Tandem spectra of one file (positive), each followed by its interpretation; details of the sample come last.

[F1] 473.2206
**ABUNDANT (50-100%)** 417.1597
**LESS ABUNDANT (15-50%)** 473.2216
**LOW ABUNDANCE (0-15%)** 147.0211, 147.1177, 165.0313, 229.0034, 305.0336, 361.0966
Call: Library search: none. Formula candidates: C23H39O6P2+, score 0.26. Mass differences fit C4H8 to 417.1597. Low-mass fragments fit 147.1177 C11H15+. RT = 274 s

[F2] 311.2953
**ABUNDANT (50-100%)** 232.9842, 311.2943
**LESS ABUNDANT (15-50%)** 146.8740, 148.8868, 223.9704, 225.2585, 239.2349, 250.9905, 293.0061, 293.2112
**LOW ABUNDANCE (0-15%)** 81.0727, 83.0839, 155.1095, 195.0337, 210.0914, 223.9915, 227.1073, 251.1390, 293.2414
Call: Best ion formula, uncertain: C20H39O2+. This scan alone may not settle the call. Much of the strong signal is not assigned to this ion. RT = 238 s

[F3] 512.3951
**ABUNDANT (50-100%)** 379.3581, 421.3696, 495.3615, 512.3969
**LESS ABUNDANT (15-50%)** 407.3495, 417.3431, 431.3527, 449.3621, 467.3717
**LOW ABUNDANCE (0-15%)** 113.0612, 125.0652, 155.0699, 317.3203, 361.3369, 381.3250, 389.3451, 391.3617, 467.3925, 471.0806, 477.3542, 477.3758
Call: Ion C29H54NO6+, likely [M+NH4]+ of C29H50O6; structure open. RT = 231 s.
Peak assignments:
- 155.0699 C8H11O3+
- 317.3203 C23H41+
- 379.3581 C25H47O2+
- 421.3696 C27H49O3+ (C2H5NO3 lost)
- 431.3527 C28H47O3+ (CH7NO3 lost)
- 449.3621 C28H49O4+ (CH5NO2 lost)
- 467.3717 C28H51O5+ (CH3NO lost)
- 512.3969 precursor

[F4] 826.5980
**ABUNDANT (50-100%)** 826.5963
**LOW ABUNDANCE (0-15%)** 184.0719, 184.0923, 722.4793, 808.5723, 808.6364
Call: Best ion formula, uncertain: C46H85NO9P+. This scan alone may not settle the call. RT = 262 s

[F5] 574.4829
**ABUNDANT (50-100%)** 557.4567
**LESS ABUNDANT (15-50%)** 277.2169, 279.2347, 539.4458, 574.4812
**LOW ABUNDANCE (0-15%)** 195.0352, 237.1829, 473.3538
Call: Composition C36H64NO4+; not identified further. This scan alone may not settle the call. RT = 219 s.
Peak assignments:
- 277.2169 C18H29O2+
- 539.4458 C36H59O3+ (H2O + NH3 lost)
- 557.4567 C36H61O4+ (NH3 lost)
- 574.4812 precursor

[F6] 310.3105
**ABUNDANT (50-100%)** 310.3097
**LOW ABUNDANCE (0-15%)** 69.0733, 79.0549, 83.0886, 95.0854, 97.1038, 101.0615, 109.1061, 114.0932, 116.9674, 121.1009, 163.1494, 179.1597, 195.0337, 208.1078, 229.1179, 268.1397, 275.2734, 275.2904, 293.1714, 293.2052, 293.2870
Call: Best ion formula, uncertain: C20H40NO+. RT = 218 s

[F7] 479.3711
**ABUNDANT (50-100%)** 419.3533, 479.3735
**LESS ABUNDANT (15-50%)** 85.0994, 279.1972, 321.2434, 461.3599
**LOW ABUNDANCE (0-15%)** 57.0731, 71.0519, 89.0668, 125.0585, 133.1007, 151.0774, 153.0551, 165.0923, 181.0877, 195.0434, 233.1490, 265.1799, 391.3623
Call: Ion C29H51O5+, likely [M+H]+ of C29H50O5; structure open. RT = 250 s.
Peak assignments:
- 133.1007 C10H13+
- 153.0551 C8H9O3+
- 265.1799 C16H25O3+
- 279.1972 C17H27O3+
- 321.2434 C20H33O3+
- 419.3533 C27H47O3+ (C2H4O2 lost)
- 479.3735 precursor

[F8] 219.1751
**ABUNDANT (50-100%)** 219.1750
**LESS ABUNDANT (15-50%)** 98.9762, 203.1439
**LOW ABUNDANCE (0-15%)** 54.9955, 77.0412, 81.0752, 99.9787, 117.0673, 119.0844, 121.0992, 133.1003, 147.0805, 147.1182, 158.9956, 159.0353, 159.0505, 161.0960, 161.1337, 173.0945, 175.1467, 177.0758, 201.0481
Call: Composition C15H23O+; not identified further. RT = 255 s

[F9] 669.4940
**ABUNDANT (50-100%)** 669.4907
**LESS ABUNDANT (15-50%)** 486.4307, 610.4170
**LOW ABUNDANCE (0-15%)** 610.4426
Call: Best ion formula, uncertain: C35H71N2NaO6P+. RT = 262 s

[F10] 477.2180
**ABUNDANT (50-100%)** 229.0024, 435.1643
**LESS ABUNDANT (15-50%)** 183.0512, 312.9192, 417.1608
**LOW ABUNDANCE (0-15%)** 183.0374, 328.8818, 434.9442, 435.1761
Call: Best ion formula, uncertain: C22H39O7P2+. This scan alone may not settle the call. RT = 240 s.
Peak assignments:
- 229.0024 C5H11O6P2+
- 417.1608 C19H31O6P2+ (C3H8O lost)

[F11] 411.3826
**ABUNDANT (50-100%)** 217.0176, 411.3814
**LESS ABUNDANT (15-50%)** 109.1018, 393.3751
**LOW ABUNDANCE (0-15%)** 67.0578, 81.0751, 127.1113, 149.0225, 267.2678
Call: Best ion formula, uncertain: C26H51O3+. RT = 275 s

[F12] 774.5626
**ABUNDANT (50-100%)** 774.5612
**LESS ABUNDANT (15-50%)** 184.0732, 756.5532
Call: Probably PC 34:2;O, C42H80NO9P, as [M+H]+. RT = 265 s.
Peak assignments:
- 184.0732 C5H15NO4P+
- 756.5532 C42H79NO8P+ (H2O lost)
- 774.5612 precursor

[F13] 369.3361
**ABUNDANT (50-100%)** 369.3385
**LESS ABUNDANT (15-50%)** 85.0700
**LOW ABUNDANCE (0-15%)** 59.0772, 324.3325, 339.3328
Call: Best ion formula, uncertain: C23H45O3+. This scan alone may not settle the call. RT = 243 s

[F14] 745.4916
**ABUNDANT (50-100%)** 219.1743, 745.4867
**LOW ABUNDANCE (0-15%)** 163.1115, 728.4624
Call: Tentatively CC(C)(C)c1cc(Cn2c(=O)n(Cc3cc(C(C)(C)C)c(O)c(C(C)(C)C)c3)c(=O)n(Cc3cc(C(C)(C)C)c(O)c(C(C)(C)C)c3)c2=O)ccc1O (C44H61N3O6, [M+NH4]+). RT = 253 s.
Peak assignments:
- 163.1115 C11H15O+
- 219.1743 C15H23O+
- 728.4624 C44H62N3O6+ (NH3 lost)
- 745.4867 precursor
Possible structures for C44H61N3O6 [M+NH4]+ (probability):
- CC(C)(C)c1cc(Cn2c(=O)n(Cc3cc(C(C)(C)C)c(O)c(C(C)(C)C)c3)c(=O)n(Cc3cc(C(C)(C)C)c(O)c(C(C)(C)C)c3)c2=O)ccc1O (67%)
- not listed (33%)

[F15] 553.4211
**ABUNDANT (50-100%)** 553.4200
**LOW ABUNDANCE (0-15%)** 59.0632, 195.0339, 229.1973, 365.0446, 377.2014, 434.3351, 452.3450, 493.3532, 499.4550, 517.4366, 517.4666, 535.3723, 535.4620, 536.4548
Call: Best ion formula, uncertain: C31H57N2O6+. This ion alone may not settle the call. RT = 235 s

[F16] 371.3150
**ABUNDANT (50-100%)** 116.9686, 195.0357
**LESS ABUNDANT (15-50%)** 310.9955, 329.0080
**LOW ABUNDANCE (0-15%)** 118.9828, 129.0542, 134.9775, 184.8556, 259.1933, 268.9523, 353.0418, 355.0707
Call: Composition C22H43O4+; not identified further. This scan alone may not settle the call. Much of the strong signal is not assigned to this ion. RT = 253 s

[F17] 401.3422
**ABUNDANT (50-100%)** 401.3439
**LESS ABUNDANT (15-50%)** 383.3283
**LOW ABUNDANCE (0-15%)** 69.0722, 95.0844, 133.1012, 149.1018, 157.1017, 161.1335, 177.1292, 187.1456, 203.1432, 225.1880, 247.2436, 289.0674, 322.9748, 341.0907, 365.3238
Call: Composition C27H45O2+; not identified further. This scan alone may not settle the call. RT = 225 s

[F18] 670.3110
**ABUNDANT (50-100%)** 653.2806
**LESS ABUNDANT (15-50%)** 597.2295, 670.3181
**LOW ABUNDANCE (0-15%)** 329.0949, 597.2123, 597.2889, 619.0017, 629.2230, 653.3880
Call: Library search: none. Formula candidates: C43H44NO6+, score 0.08. RT = 224 s

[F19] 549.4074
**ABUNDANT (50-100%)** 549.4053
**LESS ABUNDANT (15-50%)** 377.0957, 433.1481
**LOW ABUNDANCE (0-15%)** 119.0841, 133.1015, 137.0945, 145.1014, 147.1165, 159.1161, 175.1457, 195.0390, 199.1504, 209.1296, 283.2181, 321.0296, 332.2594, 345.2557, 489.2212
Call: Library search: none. No formula scored well. Low-mass fragments fit 145.1014 C11H13+, 133.1015 C10H13+. RT = 276 s

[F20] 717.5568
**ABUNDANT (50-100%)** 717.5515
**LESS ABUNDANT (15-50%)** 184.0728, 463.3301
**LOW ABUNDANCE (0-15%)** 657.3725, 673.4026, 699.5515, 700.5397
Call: Ion C39H78N2O7P+, likely [M+H]+ of C39H77N2O7P; structure open. This scan alone may not settle the call. RT = 260 s.
Peak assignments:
- 184.0728 C5H15NO4P+
- 463.3301 C23H48N2O5P+
- 717.5515 precursor

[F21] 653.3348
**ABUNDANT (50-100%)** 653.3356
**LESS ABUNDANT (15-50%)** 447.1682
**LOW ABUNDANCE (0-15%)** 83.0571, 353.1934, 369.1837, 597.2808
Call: Best ion formula, uncertain: C33H50N4NaO6S+. This scan alone may not settle the call. RT = 261 s.
Peak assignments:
- 83.0571 C2H8N2Na+
- 653.3356 precursor
Possible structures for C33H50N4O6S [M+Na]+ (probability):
- Remikiren, CC(C)(C)S(=O)(=O)CC(Cc1ccccc1)C(=O)NC(Cc1cnc[nH]1)C(=O)NC(CC1CCCCC1)C(O)C(O)C1CC1 (31%)
- not listed (69%)

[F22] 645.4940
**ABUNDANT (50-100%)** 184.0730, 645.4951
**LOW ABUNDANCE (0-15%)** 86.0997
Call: Probably SM 30:2;O2, C35H69N2O6P, as [M+H]+. RT = 226 s.
Peak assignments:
- 184.0730 C5H15NO4P+
- 645.4951 precursor

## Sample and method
Organism listed for the study: Homo sapiens/Rattus norvegicus
Method: QTOF positive mode
Project: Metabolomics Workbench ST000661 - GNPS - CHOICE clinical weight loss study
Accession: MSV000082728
